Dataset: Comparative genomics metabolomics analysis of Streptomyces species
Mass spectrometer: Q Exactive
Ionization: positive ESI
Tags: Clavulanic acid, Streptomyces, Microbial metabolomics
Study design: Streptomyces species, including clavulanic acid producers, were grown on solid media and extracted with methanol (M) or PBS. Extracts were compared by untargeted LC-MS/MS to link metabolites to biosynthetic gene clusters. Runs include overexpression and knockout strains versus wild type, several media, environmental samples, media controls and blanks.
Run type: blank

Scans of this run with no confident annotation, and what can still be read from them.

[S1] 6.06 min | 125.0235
mz = 79.0185, relInt = 100, assignment = C5H3O+ / mz = 79.0549, relInt = 12 / mz = 81.0340, relInt = 3 / mz = 81.0535, relInt = 3 / mz = 82.0657, relInt = 3 / mz = 83.0497, relInt = 3 / mz = 83.0609, relInt = 6 / mz = 97.0081, relInt = 5 / mz = 97.0289, relInt = 76, assignment = C5H5O2+ / mz = 97.0653, relInt = 8 / mz = 107.0493, relInt = 5 / mz = 107.0607, relInt = 2 / mz = 111.0446, relInt = 3 / mz = 125.0236, relInt = 75, assignment = C6H5O3+ precursor
Call: Ion formula probably C6H5O3+.
Candidates, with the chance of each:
O=C1C=CC(O)=CC1=O as [M+H]+ (in silico), p=0.08
2,5-Furandicarboxaldehyde, O=Cc1ccc(C=O)o1 as [M+H]+, p=0.06
cis,cis-muconic acid, O=C(O)C=CC=CC(=O)O as [M+H-H2O]+, p=0.05
2-(5-oxofuran-2-ylidene)acetaldehyde, O=CC=C1C=CC(=O)O1 as [M+H]+, p=0.03
other, p=0.78

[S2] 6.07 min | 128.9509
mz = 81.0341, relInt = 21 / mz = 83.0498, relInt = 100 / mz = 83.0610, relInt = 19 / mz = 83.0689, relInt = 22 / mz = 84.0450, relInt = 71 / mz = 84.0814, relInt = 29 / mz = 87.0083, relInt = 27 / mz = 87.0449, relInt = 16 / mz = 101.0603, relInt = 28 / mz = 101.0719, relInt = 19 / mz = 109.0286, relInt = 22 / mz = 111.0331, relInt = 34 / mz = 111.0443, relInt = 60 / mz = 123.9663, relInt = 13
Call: Unassigned.

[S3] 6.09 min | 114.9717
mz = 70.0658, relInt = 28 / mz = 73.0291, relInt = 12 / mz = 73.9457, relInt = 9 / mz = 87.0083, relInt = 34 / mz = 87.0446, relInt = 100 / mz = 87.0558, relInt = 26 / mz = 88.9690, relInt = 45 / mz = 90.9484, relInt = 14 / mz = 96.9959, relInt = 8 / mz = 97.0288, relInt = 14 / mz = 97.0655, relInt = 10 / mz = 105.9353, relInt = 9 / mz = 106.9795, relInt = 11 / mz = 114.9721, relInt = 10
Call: Reads as inorganic or metal-containing ion. A better scan would help confirm this.
